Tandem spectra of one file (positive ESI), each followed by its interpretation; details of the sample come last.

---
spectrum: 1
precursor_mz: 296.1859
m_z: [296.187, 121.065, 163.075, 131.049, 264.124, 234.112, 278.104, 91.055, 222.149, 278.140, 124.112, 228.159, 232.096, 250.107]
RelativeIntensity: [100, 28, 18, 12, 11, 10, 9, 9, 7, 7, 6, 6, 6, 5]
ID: C16H26NO4+; most likely C16H25NO4 as [M+H]+. No structure assigned. Estimated probability 0.72. RT = 262 s.
Annotated peaks: m/z 91.055 C7H7+; m/z 121.065 C8H9O+; m/z 124.112 C8H14N+; m/z 131.049 C9H7O+; m/z 163.075 C10H11O2+; m/z 222.149 C13H20NO2+ (loss of C3H6O2); m/z 228.159 C12H22NO3+ (loss of C4H4O); m/z 234.112 C13H16NO3+ (loss of C3H10O); m/z 296.187 C16H26NO4+ (precursor)

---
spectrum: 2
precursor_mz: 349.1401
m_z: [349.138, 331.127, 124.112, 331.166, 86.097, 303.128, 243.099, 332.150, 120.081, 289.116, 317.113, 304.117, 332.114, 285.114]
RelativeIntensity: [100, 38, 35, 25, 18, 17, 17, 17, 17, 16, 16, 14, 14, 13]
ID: Likely metal adduct ion. Estimated probability 0.52. RT = 263 s

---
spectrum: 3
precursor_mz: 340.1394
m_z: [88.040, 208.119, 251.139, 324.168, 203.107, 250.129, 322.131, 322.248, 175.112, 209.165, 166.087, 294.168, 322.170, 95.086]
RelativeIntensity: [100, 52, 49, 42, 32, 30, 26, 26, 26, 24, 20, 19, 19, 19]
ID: C16H22NO7+; most likely C16H21NO7 as [M+H]+. No structure assigned. Estimated probability 0.86. RT = 263 s.
Annotated peaks: m/z 88.040 C3H6NO2+; m/z 95.086 C7H11+; m/z 166.087 C9H12NO2+; m/z 175.112 C12H15O+; m/z 203.107 C13H15O2+; m/z 208.119 C8H18NO5+; m/z 322.131 C16H20NO6+ (loss of H2O)

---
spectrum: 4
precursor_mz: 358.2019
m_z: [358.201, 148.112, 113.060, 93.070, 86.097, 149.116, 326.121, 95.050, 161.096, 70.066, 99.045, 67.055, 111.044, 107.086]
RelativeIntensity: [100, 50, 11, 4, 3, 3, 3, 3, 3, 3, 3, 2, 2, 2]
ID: Ion formula probably C21H28NO4+. Estimated probability 0.83. RT = 263 s.
Annotated peaks: m/z 67.055 C5H7+; m/z 70.066 C4H8N+; m/z 86.097 C5H12N+; m/z 93.070 C7H9+; m/z 95.050 C6H7O+; m/z 99.045 C5H7O2+; m/z 107.086 C8H11+; m/z 111.044 C6H7O2+; m/z 113.060 C6H9O2+; m/z 148.112 C10H14N+; m/z 161.096 C11H13O+; m/z 358.201 C21H28NO4+ (precursor)

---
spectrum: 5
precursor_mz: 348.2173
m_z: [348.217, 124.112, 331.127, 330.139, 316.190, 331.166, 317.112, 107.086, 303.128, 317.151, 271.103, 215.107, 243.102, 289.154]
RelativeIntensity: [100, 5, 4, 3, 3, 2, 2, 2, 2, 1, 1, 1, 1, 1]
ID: Ion formula probably C20H30NO4+. Estimated probability 0.82. RT = 265 s.
Annotated peaks: m/z 107.086 C8H11+; m/z 124.112 C8H14N+; m/z 215.107 C14H15O2+; m/z 316.190 C19H26NO3+ (loss of CH4O); m/z 348.217 C20H30NO4+ (precursor)

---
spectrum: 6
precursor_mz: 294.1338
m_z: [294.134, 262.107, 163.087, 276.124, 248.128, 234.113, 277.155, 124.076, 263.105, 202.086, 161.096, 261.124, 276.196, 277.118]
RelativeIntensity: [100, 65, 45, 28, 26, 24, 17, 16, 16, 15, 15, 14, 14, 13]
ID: C15H20NO5+; most likely C15H19NO5 as [M+H]+. No structure assigned. Estimated probability 0.78. RT = 265 s.
Annotated peaks: m/z 124.076 C7H10NO+; m/z 161.096 C11H13O+; m/z 202.086 C12H12NO2+ (loss of C3H8O3); m/z 234.113 C13H16NO3+ (loss of C2H4O2); m/z 248.128 C14H18NO3+ (loss of CH2O2); m/z 262.107 C14H16NO4+ (loss of CH4O); m/z 276.124 C15H18NO4+ (loss of H2O); m/z 294.134 C15H20NO5+ (precursor)

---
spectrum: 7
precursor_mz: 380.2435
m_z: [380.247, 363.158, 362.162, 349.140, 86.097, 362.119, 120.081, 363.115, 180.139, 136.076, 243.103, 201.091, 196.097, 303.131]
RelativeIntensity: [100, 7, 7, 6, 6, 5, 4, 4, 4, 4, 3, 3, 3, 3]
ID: Ion formula probably C21H34NO5+. RT = 265 s

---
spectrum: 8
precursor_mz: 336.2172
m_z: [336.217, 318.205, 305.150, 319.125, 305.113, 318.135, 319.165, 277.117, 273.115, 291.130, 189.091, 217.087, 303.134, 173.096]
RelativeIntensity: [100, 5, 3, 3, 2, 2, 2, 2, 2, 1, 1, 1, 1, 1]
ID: Ion formula probably C19H30NO4+. RT = 266 s

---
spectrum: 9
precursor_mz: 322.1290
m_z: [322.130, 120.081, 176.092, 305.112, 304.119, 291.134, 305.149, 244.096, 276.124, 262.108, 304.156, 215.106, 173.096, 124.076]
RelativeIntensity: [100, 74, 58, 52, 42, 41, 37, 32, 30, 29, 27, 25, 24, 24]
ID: Ion formula probably C16H20NO6+. Estimated probability 0.72. RT = 267 s.
Annotated peaks: m/z 120.081 C8H10N+; m/z 124.076 C7H10NO+; m/z 173.096 C12H13O+; m/z 176.092 C7H14NO4+; m/z 244.096 C14H14NO3+ (loss of C2H6O3); m/z 262.108 C14H16NO4+ (loss of C2H4O2); m/z 276.124 C15H18NO4+ (loss of CH2O2); m/z 304.119 C16H18NO5+ (loss of H2O); m/z 322.130 C16H20NO6+ (precursor)

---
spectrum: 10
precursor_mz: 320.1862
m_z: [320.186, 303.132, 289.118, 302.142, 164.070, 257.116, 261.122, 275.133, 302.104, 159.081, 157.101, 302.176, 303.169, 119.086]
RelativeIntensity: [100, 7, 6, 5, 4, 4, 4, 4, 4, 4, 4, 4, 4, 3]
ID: Ion formula probably C18H26NO4+. Estimated probability 0.83. RT = 267 s.
Annotated peaks: m/z 119.086 C9H11+; m/z 157.101 C12H13+; m/z 159.081 C11H11O+; m/z 164.070 C9H10NO2+; m/z 302.176 C18H24NO3+ (loss of H2O); m/z 320.186 C18H26NO4+ (precursor)

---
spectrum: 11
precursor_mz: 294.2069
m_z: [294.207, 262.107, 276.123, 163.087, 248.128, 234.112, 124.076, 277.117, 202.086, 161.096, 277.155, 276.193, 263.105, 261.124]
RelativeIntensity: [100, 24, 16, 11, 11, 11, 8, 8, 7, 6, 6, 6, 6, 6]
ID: Ion formula probably C17H28NO3+. RT = 268 s

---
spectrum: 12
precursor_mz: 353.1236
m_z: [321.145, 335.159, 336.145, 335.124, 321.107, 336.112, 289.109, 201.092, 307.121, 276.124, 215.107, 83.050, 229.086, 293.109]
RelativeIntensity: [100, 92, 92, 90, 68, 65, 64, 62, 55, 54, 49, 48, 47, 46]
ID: C17H21O8+; most likely C17H20O8 as [M+H]+. No structure assigned. RT = 269 s

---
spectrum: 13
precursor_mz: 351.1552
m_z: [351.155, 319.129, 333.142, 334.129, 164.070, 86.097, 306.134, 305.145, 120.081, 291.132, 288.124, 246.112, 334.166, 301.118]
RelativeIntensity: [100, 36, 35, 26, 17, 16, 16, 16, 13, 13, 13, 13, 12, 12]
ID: Ion formula probably C17H23N2O6+. A better scan would help confirm this. Estimated probability 0.90. RT = 269 s.
Annotated peaks: m/z 86.097 C5H12N+; m/z 120.081 C8H10N+; m/z 164.070 C9H10NO2+; m/z 246.112 C14H16NO3+; m/z 288.124 C16H18NO4+ (loss of CH5NO2); m/z 301.118 C16H17N2O4+ (loss of CH6O2); m/z 306.134 C16H20NO5+ (loss of CH3NO); m/z 319.129 C16H19N2O5+ (loss of CH4O); m/z 334.129 C17H20NO6+ (loss of NH3); m/z 351.155 C17H23N2O6+ (precursor)

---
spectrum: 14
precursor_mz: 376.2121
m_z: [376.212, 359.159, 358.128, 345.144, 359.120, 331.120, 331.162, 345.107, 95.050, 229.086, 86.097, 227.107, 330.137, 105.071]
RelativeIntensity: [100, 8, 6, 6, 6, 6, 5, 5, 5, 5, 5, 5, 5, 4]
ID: Ion formula probably C21H30NO5+. Estimated probability 0.84. RT = 269 s.
Annotated peaks: m/z 95.050 C6H7O+; m/z 105.071 C8H9+; m/z 227.107 C15H15O2+; m/z 229.086 C14H13O3+; m/z 376.212 C21H30NO5+ (precursor)

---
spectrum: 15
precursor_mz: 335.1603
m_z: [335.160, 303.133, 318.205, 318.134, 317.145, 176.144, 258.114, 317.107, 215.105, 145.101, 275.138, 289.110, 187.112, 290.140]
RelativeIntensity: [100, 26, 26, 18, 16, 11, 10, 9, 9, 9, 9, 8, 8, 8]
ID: Ion formula probably C17H23N2O5+. A better scan would help confirm this. Estimated probability 0.89. RT = 270 s.
Annotated peaks: m/z 145.101 C11H13+; m/z 176.144 C12H18N+; m/z 187.112 C13H15O+; m/z 215.105 C9H15N2O4+; m/z 258.114 C15H16NO3+ (loss of C2H7NO2); m/z 290.140 C16H20NO4+ (loss of CH3NO); m/z 303.133 C16H19N2O4+ (loss of CH4O); m/z 318.134 C17H20NO5+ (loss of NH3); m/z 335.160 C17H23N2O5+ (precursor)

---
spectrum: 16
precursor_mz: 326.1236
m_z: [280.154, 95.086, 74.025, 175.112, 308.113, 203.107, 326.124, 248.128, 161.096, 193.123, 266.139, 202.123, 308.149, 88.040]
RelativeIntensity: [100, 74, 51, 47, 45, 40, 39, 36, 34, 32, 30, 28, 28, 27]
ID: Ion formula probably C15H20NO7+. Estimated probability 0.75. RT = 270 s.
Annotated peaks: m/z 74.025 C2H4NO2+; m/z 88.040 C3H6NO2+; m/z 95.086 C7H11+; m/z 161.096 C11H13O+; m/z 175.112 C12H15O+; m/z 193.123 C12H17O2+; m/z 202.123 C13H16NO+; m/z 203.107 C13H15O2+; m/z 248.128 C14H18NO3+ (loss of CH2O4); m/z 308.113 C15H18NO6+ (loss of H2O); m/z 326.124 C15H20NO7+ (precursor)

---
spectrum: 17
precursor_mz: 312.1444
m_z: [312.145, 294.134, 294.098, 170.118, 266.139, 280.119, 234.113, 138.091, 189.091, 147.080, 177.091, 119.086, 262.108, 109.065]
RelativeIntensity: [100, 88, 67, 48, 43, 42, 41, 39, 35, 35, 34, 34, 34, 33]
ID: C15H22NO6+; most likely C15H21NO6 as [M+H]+. No structure assigned. Estimated probability 0.84. RT = 270 s.
Annotated peaks: m/z 109.065 C7H9O+; m/z 119.086 C9H11+; m/z 138.091 C8H12NO+; m/z 147.080 C10H11O+; m/z 170.118 C9H16NO2+; m/z 177.091 C11H13O2+; m/z 189.091 C12H13O2+; m/z 234.113 C13H16NO3+ (loss of C2H6O3); m/z 262.108 C14H16NO4+ (loss of CH6O2); m/z 266.139 C14H20NO4+ (loss of CH2O2); m/z 280.119 C14H18NO5+ (loss of CH4O); m/z 294.134 C15H20NO5+ (loss of H2O); m/z 312.145 C15H22NO6+ (precursor)
Possible structures for C15H21NO6 [M+H]+ (probability): Domoic acid, CC(=CC=CC(C)C(=O)O)C1CNC(C(=O)O)C1CC(=O)O, p=0.44; Spirostaphylotrichin X, CCC=C1C=CC(=O)C(O)C12C(=O)N(OC)C(C)(OC)C2O, p=0.03; none of these, p=0.53

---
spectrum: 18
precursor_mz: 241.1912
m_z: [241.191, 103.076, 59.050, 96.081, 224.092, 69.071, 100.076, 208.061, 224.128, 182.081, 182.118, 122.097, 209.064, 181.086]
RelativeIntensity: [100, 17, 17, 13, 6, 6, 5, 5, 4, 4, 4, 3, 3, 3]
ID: C13H25N2O2+; most likely C13H24N2O2 as [M+H]+. No structure assigned. A better scan would help confirm this. Estimated probability 0.83. RT = 270 s.
Annotated peaks: m/z 59.050 C3H7O+; m/z 69.071 C5H9+; m/z 96.081 C6H10N+; m/z 100.076 C5H10NO+; m/z 103.076 C5H11O2+; m/z 122.097 C8H12N+; m/z 182.118 C10H16NO2+ (loss of C3H9N); m/z 241.191 C13H25N2O2+ (precursor)

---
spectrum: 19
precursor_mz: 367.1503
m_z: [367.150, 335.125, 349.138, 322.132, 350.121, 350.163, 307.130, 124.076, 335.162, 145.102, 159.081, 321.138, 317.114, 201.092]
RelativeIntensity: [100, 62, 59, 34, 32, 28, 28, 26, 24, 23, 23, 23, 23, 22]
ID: Ion formula probably C17H23N2O7+. Another ion of the same compound would help confirm this. Estimated probability 0.69. RT = 271 s.
Annotated peaks: m/z 124.076 C7H10NO+; m/z 145.102 C11H13+; m/z 159.081 C11H11O+; m/z 201.092 C13H13O2+; m/z 307.130 C15H19N2O5+ (loss of C2H4O2); m/z 317.114 C16H17N2O5+ (loss of CH6O2); m/z 335.125 C16H19N2O6+ (loss of CH4O); m/z 367.150 C17H23N2O7+ (precursor)

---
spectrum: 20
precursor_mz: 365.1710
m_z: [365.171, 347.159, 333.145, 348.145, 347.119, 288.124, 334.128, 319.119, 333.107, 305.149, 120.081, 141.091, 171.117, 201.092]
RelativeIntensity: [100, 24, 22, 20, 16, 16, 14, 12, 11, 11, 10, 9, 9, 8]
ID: Ion formula probably C18H25N2O6+. A better scan would help confirm this. Estimated probability 0.88. RT = 271 s.
Annotated peaks: m/z 120.081 C8H10N+; m/z 141.091 C8H13O2+; m/z 171.117 C13H15+; m/z 201.092 C13H13O2+; m/z 288.124 C16H18NO4+ (loss of C2H7NO2); m/z 319.119 C17H19O6+ (loss of CH6N2); m/z 333.145 C17H21N2O5+ (loss of CH4O); m/z 334.128 C17H20NO6+ (loss of CH5N); m/z 348.145 C18H22NO6+ (loss of NH3); m/z 365.171 C18H25N2O6+ (precursor)

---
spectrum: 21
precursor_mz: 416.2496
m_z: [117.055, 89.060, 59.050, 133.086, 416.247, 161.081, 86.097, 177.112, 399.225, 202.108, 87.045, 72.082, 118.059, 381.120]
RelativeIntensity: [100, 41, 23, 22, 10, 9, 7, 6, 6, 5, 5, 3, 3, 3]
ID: Tentatively COC(=O)COCCOCCOCCOCCOCCOCCOCCO (C17H34O10, [M+NH4]+). Class: Carboxylic acids and derivatives. Estimated probability 0.67. RT = 271 s.
Annotated peaks: m/z 59.050 C3H7O+; m/z 87.045 C4H7O2+; m/z 89.060 C4H9O2+; m/z 117.055 C5H9O3+; m/z 161.081 C7H13O4+; m/z 177.112 C8H17O4+; m/z 202.108 C9H16NO4+; m/z 399.225 C17H35O10+ (loss of NH3); m/z 416.247 C17H38NO10+ (precursor)
Possible structures for C17H34O10 [M+NH4]+ (probability): COC(=O)COCCOCCOCCOCCOCCOCCOCCO, p=0.67; O=C(O)CCOCCOCCOCCOCCOCCOCCOCCO, p=0.04; none of these, p=0.29

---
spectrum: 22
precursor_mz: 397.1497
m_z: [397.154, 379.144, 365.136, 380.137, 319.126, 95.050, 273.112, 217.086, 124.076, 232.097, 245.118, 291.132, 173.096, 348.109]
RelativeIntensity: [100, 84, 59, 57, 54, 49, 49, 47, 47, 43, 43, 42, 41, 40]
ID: C19H25O9+; most likely C19H24O9 as [M+H]+. No structure assigned. Estimated probability 0.77. RT = 272 s.
Annotated peaks: m/z 95.050 C6H7O+; m/z 173.096 C12H13O+; m/z 217.086 C13H13O3+; m/z 245.118 C15H17O3+; m/z 273.112 C16H17O4+; m/z 397.154 C19H25O9+ (precursor)
Possible structures for C19H24O9 [M+H]+ (probability): Hirsutolide, CC(=O)OCC1=C2C(=CC3(C)CCC(O)(O3)C(C)(O)CC2OC(C)=O)OC1=O, p=0.37; CC(=O)OC1C(=O)C(C)=CC2OC3C(O)C(OC(C)=O)C(C)(C34CO4)C21CO, p=0.09; CC1=CC2OC3C(OC(=O)CCC(=O)O)CC(C)(C34CO4)C2(CO)C(O)C1=O, p=0.06; none of these, p=0.48

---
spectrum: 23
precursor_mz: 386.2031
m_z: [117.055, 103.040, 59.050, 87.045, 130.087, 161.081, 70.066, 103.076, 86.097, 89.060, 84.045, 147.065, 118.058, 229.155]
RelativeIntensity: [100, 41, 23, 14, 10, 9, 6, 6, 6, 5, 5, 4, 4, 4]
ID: C15H32NO10+; most likely C15H28O10 as [M+NH4]+. No structure assigned. Estimated probability 0.75. RT = 272 s.
Annotated peaks: m/z 59.050 C3H7O+; m/z 87.045 C4H7O2+; m/z 89.060 C4H9O2+; m/z 103.040 C4H7O3+; m/z 103.076 C5H11O2+; m/z 117.055 C5H9O3+; m/z 161.081 C7H13O4+
Possible structures for C15H28O10 [M+NH4]+ (probability): COC(=O)COCCOCCOCCOCCOCCOCC(=O)O, p=0.20; none of these, p=0.80

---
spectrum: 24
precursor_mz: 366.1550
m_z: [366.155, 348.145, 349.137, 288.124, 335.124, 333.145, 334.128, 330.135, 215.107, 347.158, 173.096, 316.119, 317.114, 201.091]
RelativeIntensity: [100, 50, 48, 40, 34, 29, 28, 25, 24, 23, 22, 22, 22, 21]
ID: C18H24NO7+; most likely C18H23NO7 as [M+H]+. No structure assigned. Estimated probability 0.82. RT = 273 s.
Annotated peaks: m/z 173.096 C12H13O+; m/z 201.091 C13H13O2+; m/z 215.107 C14H15O2+; m/z 288.124 C16H18NO4+ (loss of C2H6O3); m/z 316.119 C17H18NO5+ (loss of CH6O2); m/z 330.135 C18H20NO5+ (loss of 2 H2O); m/z 348.145 C18H22NO6+ (loss of H2O); m/z 366.155 C18H24NO7+ (precursor)

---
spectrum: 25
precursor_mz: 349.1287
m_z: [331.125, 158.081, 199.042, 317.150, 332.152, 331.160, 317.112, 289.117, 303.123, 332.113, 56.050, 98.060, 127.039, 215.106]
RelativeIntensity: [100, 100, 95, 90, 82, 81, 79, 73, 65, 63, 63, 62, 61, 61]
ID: Likely metal adduct ion. Estimated probability 0.52. RT = 275 s

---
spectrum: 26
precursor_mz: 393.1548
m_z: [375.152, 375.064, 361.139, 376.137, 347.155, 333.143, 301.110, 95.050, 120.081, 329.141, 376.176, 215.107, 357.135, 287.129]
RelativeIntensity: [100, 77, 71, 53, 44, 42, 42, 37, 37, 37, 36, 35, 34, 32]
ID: Losses from the precursor: 2 H2O to 357.135, CH2O2 + H2O to 329.141. Low-mass fragments fit 120.081 C8H10N+, 95.050 C6H7O+. Often a marker: 120.081 (phenylalanine immonium); isomers are possible. No confident formula. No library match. RT = 276 s

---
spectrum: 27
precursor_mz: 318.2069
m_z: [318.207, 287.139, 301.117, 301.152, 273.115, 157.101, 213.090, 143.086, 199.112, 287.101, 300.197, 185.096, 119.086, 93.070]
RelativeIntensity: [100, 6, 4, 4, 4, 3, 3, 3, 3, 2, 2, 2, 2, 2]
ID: Ion formula probably C19H28NO3+. Estimated probability 0.82. RT = 277 s.
Annotated peaks: m/z 93.070 C7H9+; m/z 119.086 C9H11+; m/z 143.086 C11H11+; m/z 157.101 C12H13+; m/z 185.096 C13H13O+; m/z 199.112 C14H15O+; m/z 300.197 C19H26NO2+ (loss of H2O); m/z 318.207 C19H28NO3+ (precursor)

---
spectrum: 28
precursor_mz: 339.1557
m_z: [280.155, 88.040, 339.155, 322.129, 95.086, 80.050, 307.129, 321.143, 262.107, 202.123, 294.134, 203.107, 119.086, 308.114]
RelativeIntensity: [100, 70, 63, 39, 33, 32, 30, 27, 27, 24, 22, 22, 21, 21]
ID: Ion formula probably C16H23N2O6+. Estimated probability 0.75. RT = 277 s.
Annotated peaks: m/z 80.050 C5H6N+; m/z 88.040 C3H6NO2+; m/z 95.086 C7H11+; m/z 119.086 C9H11+; m/z 202.123 C13H16NO+; m/z 203.107 C13H15O2+; m/z 262.107 C14H16NO4+ (loss of C2H7NO2); m/z 280.155 C15H22NO4+ (loss of CHNO2); m/z 294.134 C15H20NO5+ (loss of CH3NO); m/z 307.129 C15H19N2O5+ (loss of CH4O); m/z 308.114 C15H18NO6+ (loss of CH5N); m/z 322.129 C16H20NO6+ (loss of NH3); m/z 339.155 C16H23N2O6+ (precursor)

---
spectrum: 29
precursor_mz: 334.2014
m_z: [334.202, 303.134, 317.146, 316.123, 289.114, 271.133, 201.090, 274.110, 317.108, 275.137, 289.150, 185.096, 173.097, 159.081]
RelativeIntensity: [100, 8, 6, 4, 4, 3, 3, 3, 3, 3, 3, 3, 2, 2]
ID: Ion formula probably C19H28NO4+. RT = 278 s

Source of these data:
Source given for the study: environmental samples
Sample: material: marine dissolved organic matter, PPL extract; extract: PPL solid-phase extraction; method: laboratory 12
Dataset: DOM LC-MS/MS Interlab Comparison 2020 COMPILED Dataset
